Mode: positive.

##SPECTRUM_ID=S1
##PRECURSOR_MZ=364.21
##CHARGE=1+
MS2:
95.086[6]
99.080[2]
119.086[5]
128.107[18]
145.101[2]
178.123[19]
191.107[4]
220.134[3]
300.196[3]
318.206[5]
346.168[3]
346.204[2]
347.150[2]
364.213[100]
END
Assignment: Fragments with one fitting formula: 128.107 C7H14NO+, 119.086 C9H11+, 99.080 C6H11O+, 95.086 C7H11+. No confident formula. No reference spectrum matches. RT = 5.8 min

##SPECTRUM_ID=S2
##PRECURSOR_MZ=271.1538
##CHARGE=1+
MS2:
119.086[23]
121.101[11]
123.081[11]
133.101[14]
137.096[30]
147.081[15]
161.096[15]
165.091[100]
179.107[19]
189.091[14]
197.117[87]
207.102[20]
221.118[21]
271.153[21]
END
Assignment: Fragments with one fitting formula: 137.096 C9H13O+, 123.081 C8H11O+, 121.101 C9H13+, 119.086 C9H11+. No confident formula. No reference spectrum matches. RT = 6.0 min

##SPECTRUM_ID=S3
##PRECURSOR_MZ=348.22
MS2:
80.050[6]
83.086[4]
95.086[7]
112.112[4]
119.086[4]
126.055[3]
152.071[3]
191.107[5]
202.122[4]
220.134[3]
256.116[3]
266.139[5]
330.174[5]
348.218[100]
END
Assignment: Fragments with one fitting formula: 126.055 C6H8NO2+, 119.086 C9H11+, 112.112 C7H14N+, 95.086 C7H11+, 83.086 C6H11+, 80.050 C5H6N+. No confident formula. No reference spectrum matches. RT = 6.1 min

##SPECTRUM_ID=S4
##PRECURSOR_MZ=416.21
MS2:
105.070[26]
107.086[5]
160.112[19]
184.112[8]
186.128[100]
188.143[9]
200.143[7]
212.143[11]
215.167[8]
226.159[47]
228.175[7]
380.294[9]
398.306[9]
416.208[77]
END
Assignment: Fragments with one fitting formula: 160.112 C11H14N+, 105.070 C8H9+. No confident formula. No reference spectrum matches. RT = 6.2 min

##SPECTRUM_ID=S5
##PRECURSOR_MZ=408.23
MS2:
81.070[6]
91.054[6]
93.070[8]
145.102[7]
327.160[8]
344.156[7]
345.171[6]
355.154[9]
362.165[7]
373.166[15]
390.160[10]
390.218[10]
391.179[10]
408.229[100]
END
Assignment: Fragments with one fitting formula: 93.070 C7H9+, 91.054 C7H7+, 81.070 C6H9+. Possible markers: 91.054 (benzyl or tropylium). No confident formula. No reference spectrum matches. RT = 6.2 min

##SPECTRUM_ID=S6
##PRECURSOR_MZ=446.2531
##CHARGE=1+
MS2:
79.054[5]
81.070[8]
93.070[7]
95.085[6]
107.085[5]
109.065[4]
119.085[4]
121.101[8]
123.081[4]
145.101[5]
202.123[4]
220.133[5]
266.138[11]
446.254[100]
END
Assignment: Fragments with one fitting formula: 123.081 C8H11O+, 121.101 C9H13+, 119.085 C9H11+, 109.065 C7H9O+, 107.085 C8H11+, 95.085 C7H11+, 93.070 C7H9+, 81.070 C6H9+, 79.054 C6H7+. No confident formula. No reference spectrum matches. RT = 6.4 min

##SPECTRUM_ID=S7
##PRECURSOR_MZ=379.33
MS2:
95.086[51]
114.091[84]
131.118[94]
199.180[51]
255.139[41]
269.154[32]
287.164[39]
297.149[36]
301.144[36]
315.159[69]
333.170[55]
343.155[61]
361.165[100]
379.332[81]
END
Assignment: Fragments with one fitting formula: 131.118 C6H15N2O+, 114.091 C6H12NO+, 95.086 C7H11+. No confident formula. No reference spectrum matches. RT = 6.5 min

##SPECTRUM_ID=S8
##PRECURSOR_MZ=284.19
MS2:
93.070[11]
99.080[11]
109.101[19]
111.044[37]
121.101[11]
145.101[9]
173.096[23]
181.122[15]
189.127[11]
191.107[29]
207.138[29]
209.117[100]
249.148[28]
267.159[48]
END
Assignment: Fragments with one fitting formula: 121.101 C9H13+, 109.101 C8H13+, 93.070 C7H9+. No confident formula. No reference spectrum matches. RT = 6.6 min

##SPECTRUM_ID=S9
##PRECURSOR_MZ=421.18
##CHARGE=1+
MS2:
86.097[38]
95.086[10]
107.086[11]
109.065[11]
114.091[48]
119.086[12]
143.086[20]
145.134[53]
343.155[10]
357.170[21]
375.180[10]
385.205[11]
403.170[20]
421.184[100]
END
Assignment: Fragments with one fitting formula: 145.134 C7H17N2O+, 143.086 C11H11+, 119.086 C9H11+, 114.091 C6H12NO+, 109.065 C7H9O+, 107.086 C8H11+, 95.086 C7H11+, 86.097 C5H12N+. Possible markers: 86.097 (leucine or isoleucine immonium). No confident formula. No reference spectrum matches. RT = 7.0 min

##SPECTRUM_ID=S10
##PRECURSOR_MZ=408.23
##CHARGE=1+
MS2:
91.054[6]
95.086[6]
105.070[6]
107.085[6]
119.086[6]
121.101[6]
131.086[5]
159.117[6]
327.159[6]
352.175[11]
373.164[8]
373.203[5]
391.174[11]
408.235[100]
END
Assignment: Fragments with one fitting formula: 159.117 C12H15+, 131.086 C10H11+, 121.101 C9H13+, 119.086 C9H11+, 107.085 C8H11+, 105.070 C8H9+, 95.086 C7H11+, 91.054 C7H7+. Possible markers: 91.054 (benzyl or tropylium). No confident formula. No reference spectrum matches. RT = 7.1 min

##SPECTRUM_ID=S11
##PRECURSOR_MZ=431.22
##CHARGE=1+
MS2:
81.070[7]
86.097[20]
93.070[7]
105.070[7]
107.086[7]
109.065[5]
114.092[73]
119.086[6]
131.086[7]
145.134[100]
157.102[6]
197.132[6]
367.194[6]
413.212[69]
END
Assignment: Fragments with one fitting formula: 145.134 C7H17N2O+, 131.086 C10H11+, 119.086 C9H11+, 114.092 C6H12NO+, 109.065 C7H9O+, 107.086 C8H11+, 105.070 C8H9+, 93.070 C7H9+, 86.097 C5H12N+, 81.070 C6H9+. Possible markers: 86.097 (leucine or isoleucine immonium). No confident formula. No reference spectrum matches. RT = 7.2 min

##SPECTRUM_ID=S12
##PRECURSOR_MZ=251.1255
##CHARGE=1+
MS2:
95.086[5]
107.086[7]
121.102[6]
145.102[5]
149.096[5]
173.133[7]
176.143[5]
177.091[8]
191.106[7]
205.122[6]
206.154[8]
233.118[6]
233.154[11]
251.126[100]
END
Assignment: Fragments with one fitting formula: 121.102 C9H13+, 107.086 C8H11+, 95.086 C7H11+. No confident formula. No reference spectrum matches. RT = 7.5 min

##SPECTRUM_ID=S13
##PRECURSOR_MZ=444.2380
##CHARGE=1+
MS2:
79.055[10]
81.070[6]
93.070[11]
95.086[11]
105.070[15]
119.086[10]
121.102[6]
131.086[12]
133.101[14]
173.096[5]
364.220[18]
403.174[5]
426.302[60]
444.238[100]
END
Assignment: Fragments with one fitting formula: 131.086 C10H11+, 121.102 C9H13+, 119.086 C9H11+, 105.070 C8H9+, 95.086 C7H11+, 93.070 C7H9+, 81.070 C6H9+, 79.055 C6H7+. No confident formula. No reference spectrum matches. RT = 7.5 min

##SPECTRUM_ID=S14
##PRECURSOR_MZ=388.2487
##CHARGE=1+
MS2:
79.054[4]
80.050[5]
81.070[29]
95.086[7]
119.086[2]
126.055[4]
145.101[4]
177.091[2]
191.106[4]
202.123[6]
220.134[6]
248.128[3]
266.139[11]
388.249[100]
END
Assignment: Fragments with one fitting formula: 126.055 C6H8NO2+, 119.086 C9H11+, 95.086 C7H11+, 81.070 C6H9+, 80.050 C5H6N+, 79.054 C6H7+. No confident formula. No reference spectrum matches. RT = 7.6 min

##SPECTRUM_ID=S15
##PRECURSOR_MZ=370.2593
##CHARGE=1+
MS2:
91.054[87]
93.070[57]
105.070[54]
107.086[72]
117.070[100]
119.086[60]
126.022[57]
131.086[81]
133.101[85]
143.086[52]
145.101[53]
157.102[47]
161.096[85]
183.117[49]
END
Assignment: Fragments with one fitting formula: 143.086 C11H11+, 131.086 C10H11+, 119.086 C9H11+, 117.070 C9H9+, 107.086 C8H11+, 105.070 C8H9+, 93.070 C7H9+, 91.054 C7H7+. Possible markers: 91.054 (benzyl or tropylium). No confident formula. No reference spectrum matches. RT = 7.7 min

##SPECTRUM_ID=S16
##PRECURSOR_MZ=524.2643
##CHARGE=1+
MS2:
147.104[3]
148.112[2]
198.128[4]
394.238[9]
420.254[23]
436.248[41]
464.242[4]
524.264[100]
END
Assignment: No confident formula. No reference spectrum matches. RT = 8.1 min

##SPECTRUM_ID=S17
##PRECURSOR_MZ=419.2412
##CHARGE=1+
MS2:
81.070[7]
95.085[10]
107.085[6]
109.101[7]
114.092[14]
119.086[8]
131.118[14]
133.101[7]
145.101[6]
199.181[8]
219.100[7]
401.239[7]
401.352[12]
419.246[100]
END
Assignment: Fragments with one fitting formula: 131.118 C6H15N2O+, 119.086 C9H11+, 114.092 C6H12NO+, 109.101 C8H13+, 107.085 C8H11+, 95.085 C7H11+, 81.070 C6H9+. No confident formula. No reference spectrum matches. RT = 8.2 min

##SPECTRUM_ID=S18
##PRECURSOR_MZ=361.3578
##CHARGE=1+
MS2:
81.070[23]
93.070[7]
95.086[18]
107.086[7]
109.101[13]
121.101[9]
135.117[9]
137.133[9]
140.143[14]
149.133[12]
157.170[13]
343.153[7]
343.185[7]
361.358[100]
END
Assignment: Fragments with one fitting formula: 157.170 C9H21N2+, 149.133 C11H17+, 140.143 C9H18N+, 137.133 C10H17+, 135.117 C10H15+, 121.101 C9H13+, 109.101 C8H13+, 107.086 C8H11+, 95.086 C7H11+, 93.070 C7H9+, 81.070 C6H9+. No confident formula. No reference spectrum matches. RT = 8.2 min

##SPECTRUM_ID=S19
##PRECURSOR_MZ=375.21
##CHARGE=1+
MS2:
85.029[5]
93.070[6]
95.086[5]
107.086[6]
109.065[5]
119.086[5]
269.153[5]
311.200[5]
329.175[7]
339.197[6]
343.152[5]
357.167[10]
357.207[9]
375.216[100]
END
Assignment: Fragments with one fitting formula: 119.086 C9H11+, 109.065 C7H9O+, 107.086 C8H11+, 95.086 C7H11+, 93.070 C7H9+, 85.029 C4H5O2+. No confident formula. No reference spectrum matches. RT = 8.3 min

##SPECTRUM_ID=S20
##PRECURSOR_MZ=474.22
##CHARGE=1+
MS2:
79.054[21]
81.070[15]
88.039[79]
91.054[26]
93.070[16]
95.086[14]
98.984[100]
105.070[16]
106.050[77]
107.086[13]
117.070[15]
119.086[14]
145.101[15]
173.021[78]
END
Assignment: Fragments with one fitting formula: 119.086 C9H11+, 117.070 C9H9+, 107.086 C8H11+, 106.050 C3H8NO3+, 105.070 C8H9+, 95.086 C7H11+, 93.070 C7H9+, 91.054 C7H7+, 88.039 C3H6NO2+, 81.070 C6H9+, 79.054 C6H7+. Possible markers: 91.054 (benzyl or tropylium). No confident formula. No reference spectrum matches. RT = 8.4 min

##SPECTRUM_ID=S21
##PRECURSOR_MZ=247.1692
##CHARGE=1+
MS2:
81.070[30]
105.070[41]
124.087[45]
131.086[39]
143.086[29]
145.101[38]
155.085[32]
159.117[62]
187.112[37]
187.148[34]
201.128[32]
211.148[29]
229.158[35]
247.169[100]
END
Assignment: Possibly a dimer of the ion at 124.087. Fragments with one fitting formula: 159.117 C12H15+, 143.086 C11H11+, 131.086 C10H11+, 105.070 C8H9+, 81.070 C6H9+. No confident formula. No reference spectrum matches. RT = 8.6 min

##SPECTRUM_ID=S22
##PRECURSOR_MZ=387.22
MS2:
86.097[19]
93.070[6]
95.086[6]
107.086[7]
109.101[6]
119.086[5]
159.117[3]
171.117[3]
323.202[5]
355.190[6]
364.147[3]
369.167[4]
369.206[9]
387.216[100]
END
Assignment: Fragments with one fitting formula: 171.117 C13H15+, 159.117 C12H15+, 119.086 C9H11+, 109.101 C8H13+, 107.086 C8H11+, 95.086 C7H11+, 93.070 C7H9+, 86.097 C5H12N+. Possible markers: 86.097 (leucine or isoleucine immonium). No confident formula. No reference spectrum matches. RT = 8.8 min

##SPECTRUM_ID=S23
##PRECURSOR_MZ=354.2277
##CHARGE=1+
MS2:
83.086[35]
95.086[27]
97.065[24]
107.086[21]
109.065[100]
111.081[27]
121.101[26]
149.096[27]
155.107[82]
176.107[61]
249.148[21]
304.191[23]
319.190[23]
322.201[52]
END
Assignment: Fragments with one fitting formula: 155.107 C9H15O2+, 149.096 C10H13O+, 121.101 C9H13+, 111.081 C7H11O+, 109.065 C7H9O+, 107.086 C8H11+, 97.065 C6H9O+, 95.086 C7H11+, 83.086 C6H11+. No confident formula. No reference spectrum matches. RT = 8.8 min

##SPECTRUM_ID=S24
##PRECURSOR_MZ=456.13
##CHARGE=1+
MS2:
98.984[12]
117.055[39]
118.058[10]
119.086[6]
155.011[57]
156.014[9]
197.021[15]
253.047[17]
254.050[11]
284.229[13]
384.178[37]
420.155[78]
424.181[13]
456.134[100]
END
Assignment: Fragments with one fitting formula: 119.086 C9H11+, 117.055 C5H9O3+. No confident formula. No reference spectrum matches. RT = 8.8 min

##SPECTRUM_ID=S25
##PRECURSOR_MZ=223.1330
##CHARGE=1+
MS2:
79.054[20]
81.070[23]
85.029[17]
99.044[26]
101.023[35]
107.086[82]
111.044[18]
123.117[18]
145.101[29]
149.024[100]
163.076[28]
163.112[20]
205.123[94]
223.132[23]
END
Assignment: Fragments with one fitting formula: 163.112 C11H15O+, 123.117 C9H15+, 111.044 C6H7O2+, 107.086 C8H11+, 101.023 C4H5O3+, 99.044 C5H7O2+, 85.029 C4H5O2+, 81.070 C6H9+, 79.054 C6H7+. No confident formula. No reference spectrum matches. RT = 8.9 min

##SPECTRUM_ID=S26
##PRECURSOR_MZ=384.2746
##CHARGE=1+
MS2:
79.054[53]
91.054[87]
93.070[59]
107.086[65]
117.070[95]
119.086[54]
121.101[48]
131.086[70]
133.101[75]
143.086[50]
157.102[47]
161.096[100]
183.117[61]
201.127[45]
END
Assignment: Fragments with one fitting formula: 143.086 C11H11+, 131.086 C10H11+, 121.101 C9H13+, 119.086 C9H11+, 117.070 C9H9+, 107.086 C8H11+, 93.070 C7H9+, 91.054 C7H7+, 79.054 C6H7+. Possible markers: 91.054 (benzyl or tropylium). No confident formula. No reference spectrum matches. RT = 9.0 min

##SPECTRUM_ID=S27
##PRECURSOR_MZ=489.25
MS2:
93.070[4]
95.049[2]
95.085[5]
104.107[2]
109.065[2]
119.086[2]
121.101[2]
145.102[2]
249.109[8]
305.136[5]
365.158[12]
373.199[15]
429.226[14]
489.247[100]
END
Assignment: Fragments with one fitting formula: 121.101 C9H13+, 119.086 C9H11+, 109.065 C7H9O+, 104.107 C5H14NO+, 95.085 C7H11+, 95.049 C6H7O+, 93.070 C7H9+. No confident formula. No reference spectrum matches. RT = 9.0 min

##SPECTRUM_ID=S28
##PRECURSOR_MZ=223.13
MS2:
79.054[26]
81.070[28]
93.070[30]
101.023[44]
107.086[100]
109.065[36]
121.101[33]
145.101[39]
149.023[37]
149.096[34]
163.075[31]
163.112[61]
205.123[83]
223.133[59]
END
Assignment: Fragments with one fitting formula: 149.096 C10H13O+, 101.023 C4H5O3+, 81.070 C6H9+. No confident formula. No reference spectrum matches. RT = 9.2 min

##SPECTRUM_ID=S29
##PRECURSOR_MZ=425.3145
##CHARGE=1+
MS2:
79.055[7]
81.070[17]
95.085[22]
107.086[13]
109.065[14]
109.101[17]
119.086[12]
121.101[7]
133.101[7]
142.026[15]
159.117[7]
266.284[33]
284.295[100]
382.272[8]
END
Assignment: Fragments with one fitting formula: 159.117 C12H15+, 121.101 C9H13+, 119.086 C9H11+, 109.101 C8H13+, 109.065 C7H9O+, 107.086 C8H11+, 95.085 C7H11+, 81.070 C6H9+, 79.055 C6H7+. No confident formula. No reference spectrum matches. RT = 9.3 min

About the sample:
Source given for the study: environmental samples
Mass spectrometer: Q Exactive
Study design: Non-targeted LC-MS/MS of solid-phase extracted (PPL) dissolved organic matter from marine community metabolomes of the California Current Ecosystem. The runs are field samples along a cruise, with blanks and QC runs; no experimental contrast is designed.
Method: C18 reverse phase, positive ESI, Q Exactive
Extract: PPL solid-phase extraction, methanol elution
Latitude and longitude as deposited: 34.85 N, 121.45 W
Material: seawater dissolved organic matter
Data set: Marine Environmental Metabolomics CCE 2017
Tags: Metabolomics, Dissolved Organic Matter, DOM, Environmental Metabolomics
